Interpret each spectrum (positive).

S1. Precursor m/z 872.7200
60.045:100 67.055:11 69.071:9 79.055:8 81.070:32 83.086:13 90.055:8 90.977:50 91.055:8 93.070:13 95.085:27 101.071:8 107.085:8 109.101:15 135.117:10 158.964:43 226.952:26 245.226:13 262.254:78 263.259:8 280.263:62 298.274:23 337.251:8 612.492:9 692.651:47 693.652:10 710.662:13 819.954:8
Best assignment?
Likely the lipid HexCer 44:1;O4 (C50H97NO10, [M+H]+). It comes off at 429 s.
Peaks:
  m/z 60.045 C2H6NO+
  m/z 67.055 C5H7+
  m/z 69.071 C5H9+
  m/z 79.055 C6H7+
  m/z 81.070 C6H9+
  m/z 83.086 C6H11+
  m/z 90.055 C3H8NO2+
  m/z 91.055 C7H7+
  m/z 93.070 C7H9+
  m/z 95.085 C7H11+
  m/z 107.085 C8H11+
  m/z 109.101 C8H13+
  m/z 135.117 C10H15+
  m/z 245.226 C18H29+
  m/z 262.254 C18H32N+
  m/z 280.263 C18H34NO+
  m/z 298.274 C18H36NO2+
  m/z 692.651 C48H84O2+•
  m/z 710.662 C44H88NO5+

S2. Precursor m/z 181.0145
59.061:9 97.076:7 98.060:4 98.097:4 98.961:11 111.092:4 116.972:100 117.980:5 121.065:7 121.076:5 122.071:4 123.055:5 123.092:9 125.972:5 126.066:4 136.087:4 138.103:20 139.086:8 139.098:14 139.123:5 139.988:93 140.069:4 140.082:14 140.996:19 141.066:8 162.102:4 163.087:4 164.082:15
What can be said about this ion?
Likely nickel adduct ion: NiC6H9N3+. It comes off at 431 s.

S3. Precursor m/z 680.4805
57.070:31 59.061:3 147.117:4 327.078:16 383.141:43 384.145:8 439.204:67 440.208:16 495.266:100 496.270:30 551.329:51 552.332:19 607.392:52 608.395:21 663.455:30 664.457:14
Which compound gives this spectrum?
Likely Tris(2,4-di-tert-butylphenyl)phosphate, CC(C)(C)c1ccc(OP(=O)(Oc2ccc(C(C)(C)C)cc2C(C)(C)C)Oc2ccc(C(C)(C)C)cc2C(C)(C)C)c(C(C)(C)C)c1 (C42H63O4P, [M+NH4]+). Likely class: Organic phosphoric acids and derivatives. It comes off at 432 s.
Ranked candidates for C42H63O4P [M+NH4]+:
  Tris(2,4-di-tert-butylphenyl)phosphate, CC(C)(C)c1ccc(OP(=O)(Oc2ccc(C(C)(C)C)cc2C(C)(C)C)Oc2ccc(C(C)(C)C)cc2C(C)(C)C)c(C(C)(C)C)c1, p=86%
  other, p=14%
Peaks:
  m/z 57.070 C4H9+ from *C(C)(C)C
  m/z 327.078 C18H16O4P+
  m/z 383.141 C22H24O4P+
  m/z 439.204 C26H32O4P+
  m/z 495.266 C30H40O4P+
  m/z 551.329 C34H48O4P+
  m/z 607.392 C38H56O4P+
  m/z 663.455 C42H64O4P+

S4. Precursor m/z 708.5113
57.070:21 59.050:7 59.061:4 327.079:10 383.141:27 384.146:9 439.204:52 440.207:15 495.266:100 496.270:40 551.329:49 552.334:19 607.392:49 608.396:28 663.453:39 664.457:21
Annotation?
Mass differences fit C2H7N to 663.453. Small ions: 59.050 C3H7O+, 57.070 C4H9+. It comes off at 433 s.

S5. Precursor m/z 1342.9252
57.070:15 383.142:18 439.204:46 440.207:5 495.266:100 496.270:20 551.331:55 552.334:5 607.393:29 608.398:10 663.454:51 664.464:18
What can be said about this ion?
Likely Tris(2,4-di-tert-butylphenyl)phosphate, CC(C)(C)c1ccc(OP(=O)(Oc2ccc(C(C)(C)C)cc2C(C)(C)C)Oc2ccc(C(C)(C)C)cc2C(C)(C)C)c(C(C)(C)C)c1 (C42H63O4P, [2M+NH4]+). Likely class: Organic phosphoric acids and derivatives. This ion alone may not settle the call. It comes off at 434 s.
Peaks:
  m/z 57.070 C4H9+ from *C(C)(C)C

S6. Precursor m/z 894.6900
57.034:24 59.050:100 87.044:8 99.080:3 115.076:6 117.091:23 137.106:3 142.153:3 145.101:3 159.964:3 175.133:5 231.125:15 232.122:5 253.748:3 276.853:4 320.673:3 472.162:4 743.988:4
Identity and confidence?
Small ions: 87.044 C4H7O2+, 59.050 C3H7O+, 57.034 C3H5O+. It comes off at 435 s.

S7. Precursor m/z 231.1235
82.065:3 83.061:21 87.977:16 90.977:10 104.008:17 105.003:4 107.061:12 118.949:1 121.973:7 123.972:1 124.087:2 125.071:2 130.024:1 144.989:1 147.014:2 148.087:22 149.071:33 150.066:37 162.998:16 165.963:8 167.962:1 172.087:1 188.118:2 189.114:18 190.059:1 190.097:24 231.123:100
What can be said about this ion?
Best ion formula, uncertain: C12H15N4O+. It comes off at 435 s.
Peaks:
  m/z 82.065 C5H8N+
  m/z 83.061 C4H7N2+
  m/z 107.061 C6H7N2+
  m/z 124.087 C6H10N3+
  m/z 125.071 C6H9N2O+
  m/z 148.087 C8H10N3+
  m/z 149.071 C8H9N2O+
  m/z 150.066 C7H8N3O+
  m/z 188.118 C11H14N3+
  m/z 189.114 C10H13N4+
  m/z 190.097 C10H12N3O+
  m/z 231.123 C12H15N4O+ precursor

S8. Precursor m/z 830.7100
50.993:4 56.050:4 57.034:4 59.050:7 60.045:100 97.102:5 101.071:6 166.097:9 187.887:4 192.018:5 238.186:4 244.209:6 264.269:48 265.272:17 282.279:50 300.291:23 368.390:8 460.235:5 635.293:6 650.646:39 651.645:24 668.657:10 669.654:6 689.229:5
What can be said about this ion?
Likely formula C48H95NO9 ([M+H]+, ion C48H96NO9+). It comes off at 436 s.
Peaks:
  m/z 57.034 C3H5O+
  m/z 59.050 C3H7O+
  m/z 60.045 C2H6NO+
  m/z 97.102 C7H13+
  m/z 264.269 C18H34N+
  m/z 282.279 C18H36NO+
  m/z 300.291 C18H38NO2+
  m/z 368.390 C24H50NO+
  m/z 650.646 C42H84NO3+
  m/z 651.645 C46H83O+
  m/z 668.657 C42H86NO4+
  m/z 669.654 C46H85O2+

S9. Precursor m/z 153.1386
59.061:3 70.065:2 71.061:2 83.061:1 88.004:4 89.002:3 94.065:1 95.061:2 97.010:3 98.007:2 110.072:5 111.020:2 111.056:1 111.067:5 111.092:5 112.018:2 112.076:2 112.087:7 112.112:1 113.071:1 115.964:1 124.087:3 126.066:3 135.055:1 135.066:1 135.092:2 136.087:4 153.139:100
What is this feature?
Best ion formula, uncertain: C9H17N2+. This scan alone may not settle the call. It comes off at 437 s.

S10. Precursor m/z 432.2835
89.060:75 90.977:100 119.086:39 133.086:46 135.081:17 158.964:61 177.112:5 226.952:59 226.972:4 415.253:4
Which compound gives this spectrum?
Best ion formula, uncertain: C18H42NO10+. Some main peaks are unassigned, so the spectrum may be mixed. It comes off at 437 s.

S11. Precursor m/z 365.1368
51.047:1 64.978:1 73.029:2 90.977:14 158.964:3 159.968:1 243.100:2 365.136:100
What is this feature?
Best ion formula, uncertain: C20H22NaO5+. This ion alone may not settle the call. It comes off at 441 s.

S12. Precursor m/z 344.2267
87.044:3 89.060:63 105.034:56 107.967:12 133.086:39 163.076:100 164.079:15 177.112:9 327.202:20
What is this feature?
Likely heptaethylene glycol, OCCOCCOCCOCCOCCOCCOCCO (C14H30O8, [M+NH4]+). Likely class: Organooxygen compounds. It comes off at 441 s.
Ranked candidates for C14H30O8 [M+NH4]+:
  heptaethylene glycol, OCCOCCOCCOCCOCCOCCOCCO, p=89%
  other, p=11%
Peaks:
  m/z 89.060 C4H9O2+ from *CCOCCO
  m/z 105.034 C7H5O+
  m/z 133.086 C6H13O3+ from *CCOCCOCCO
  m/z 163.076 C10H11O2+
  m/z 177.112 C8H17O4+ from *CCOCCOCCOCCO
  m/z 327.202 C14H31O8+

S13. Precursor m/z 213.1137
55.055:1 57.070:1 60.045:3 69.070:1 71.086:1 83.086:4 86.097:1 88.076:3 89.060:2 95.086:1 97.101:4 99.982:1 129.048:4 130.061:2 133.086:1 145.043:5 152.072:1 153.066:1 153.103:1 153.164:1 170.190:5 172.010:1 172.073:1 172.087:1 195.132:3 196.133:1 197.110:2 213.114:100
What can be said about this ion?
Best ion formula, uncertain: C12H13N4+. This ion alone may not settle the call. It comes off at 442 s.

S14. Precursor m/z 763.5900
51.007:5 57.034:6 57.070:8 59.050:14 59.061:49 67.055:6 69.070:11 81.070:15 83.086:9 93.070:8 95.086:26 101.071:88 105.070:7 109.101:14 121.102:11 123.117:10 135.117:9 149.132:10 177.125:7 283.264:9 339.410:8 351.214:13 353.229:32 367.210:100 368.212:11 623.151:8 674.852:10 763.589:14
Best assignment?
Small ions: 149.132 C11H17+, 135.117 C10H15+, 123.117 C9H15+, 121.102 C9H13+, 109.101 C8H13+, 105.070 C8H9+, 101.071 C4H9N2O+, 95.086 C7H11+, 93.070 C7H9+, 83.086 C6H11+, 81.070 C6H9+, 69.070 C5H9+, 67.055 C5H7+, 59.061 C2H7N2+, 59.050 C3H7O+, 57.070 C4H9+, 57.034 C3H5O+. It comes off at 442 s.

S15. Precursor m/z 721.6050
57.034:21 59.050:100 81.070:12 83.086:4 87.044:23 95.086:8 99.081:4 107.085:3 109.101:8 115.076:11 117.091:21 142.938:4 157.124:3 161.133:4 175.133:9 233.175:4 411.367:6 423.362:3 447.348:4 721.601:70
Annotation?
Small ions: 109.101 C8H13+, 95.086 C7H11+, 87.044 C4H7O2+, 81.070 C6H9+, 59.050 C3H7O+, 57.034 C3H5O+. It comes off at 443 s.

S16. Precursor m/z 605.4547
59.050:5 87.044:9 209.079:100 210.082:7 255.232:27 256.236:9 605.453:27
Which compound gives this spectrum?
Best ion formula, uncertain: C38H62NaO4+. This ion alone may not settle the call. It comes off at 443 s.
Peaks:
  m/z 59.050 C3H7O+
  m/z 87.044 C4H7O2+
  m/z 209.079 C9H14NaO4+
  m/z 255.232 C16H31O2+
  m/z 605.453 C38H62NaO4+ precursor

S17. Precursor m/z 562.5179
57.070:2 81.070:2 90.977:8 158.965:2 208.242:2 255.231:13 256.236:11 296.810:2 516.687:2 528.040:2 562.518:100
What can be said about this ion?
Best ion formula, uncertain: C36H68NO3+. This scan alone may not settle the call. It comes off at 444 s.

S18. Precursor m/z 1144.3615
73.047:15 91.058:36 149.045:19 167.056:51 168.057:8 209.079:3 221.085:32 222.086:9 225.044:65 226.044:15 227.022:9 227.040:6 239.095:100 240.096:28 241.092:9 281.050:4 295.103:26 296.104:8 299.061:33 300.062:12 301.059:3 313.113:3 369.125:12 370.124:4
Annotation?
Likely siloxane background ion. It comes off at 445 s.

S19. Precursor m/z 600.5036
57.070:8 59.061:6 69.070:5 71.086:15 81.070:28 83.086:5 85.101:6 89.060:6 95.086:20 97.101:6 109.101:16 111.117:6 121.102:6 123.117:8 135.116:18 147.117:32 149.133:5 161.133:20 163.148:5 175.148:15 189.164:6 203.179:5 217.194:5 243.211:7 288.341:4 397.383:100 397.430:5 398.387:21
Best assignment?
Best ion formula, uncertain: C38H66NO4+. This scan alone may not settle the call. It comes off at 445 s.
Peaks:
  m/z 57.070 C4H9+
  m/z 69.070 C5H9+
  m/z 71.086 C5H11+
  m/z 81.070 C6H9+
  m/z 83.086 C6H11+
  m/z 85.101 C6H13+
  m/z 95.086 C7H11+
  m/z 97.101 C7H13+
  m/z 109.101 C8H13+
  m/z 111.117 C8H15+
  m/z 121.102 C9H13+
  m/z 123.117 C9H15+
  m/z 135.116 C10H15+
  m/z 147.117 C11H15+
  m/z 149.133 C11H17+
  m/z 161.133 C12H17+
  m/z 163.148 C12H19+
  m/z 175.148 C13H19+
  m/z 189.164 C14H21+
  m/z 203.179 C15H23+
  m/z 217.194 C16H25+
  m/z 243.211 C18H27+
  m/z 397.383 C29H49+

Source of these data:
Organism or sample type: Homo sapiens
Mass spectrometer: Q Exactive
Time: day 6
Extract: ethanol-water (9:1)
Method: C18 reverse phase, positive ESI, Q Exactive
Material: feces
